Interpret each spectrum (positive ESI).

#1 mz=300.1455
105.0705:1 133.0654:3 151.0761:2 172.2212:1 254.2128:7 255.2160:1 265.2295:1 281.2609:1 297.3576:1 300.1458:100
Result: Small ions: 151.0761 C9H11O2+, 105.0705 C8H9+. Eluted at 3.8 min.

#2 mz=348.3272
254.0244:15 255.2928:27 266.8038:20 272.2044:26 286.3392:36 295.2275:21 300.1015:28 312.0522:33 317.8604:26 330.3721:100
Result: Ion formula C23H42NO+; adduct and structure open. A better scan would help confirm this. Some main peaks are unassigned, so the spectrum may be mixed. Eluted at 3.8 min.

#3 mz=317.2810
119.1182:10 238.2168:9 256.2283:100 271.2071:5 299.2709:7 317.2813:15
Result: C17H37N2O3+; most likely C17H36N2O3 as [M+H]+. No structure assigned. Eluted at 3.6 min.
Assigned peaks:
- 119.1182 = C5H15N2O+
- 238.2168 = C15H28NO+ loss of C2H9NO2
- 256.2283 = C15H30NO2+ loss of C2H7NO
- 299.2709 = C17H35N2O2+ loss of H2O
- 317.2813 = C17H37N2O3+ precursor
Structure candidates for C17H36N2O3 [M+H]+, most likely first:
- O=C(CCCCCCCCCCCO)NCCCNCCO (in silico): 8%
- CCCCCCCCCC(O)CC(=O)NCCCNCCO (in silico): 7%
- not listed: 85%

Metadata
Organism: Homo sapiens
Acquired on: LTQ Orbitrap Velos
Material: cells
Time: 48 h
Strain: HEK293T
Treatment: GFP plasmid
Study: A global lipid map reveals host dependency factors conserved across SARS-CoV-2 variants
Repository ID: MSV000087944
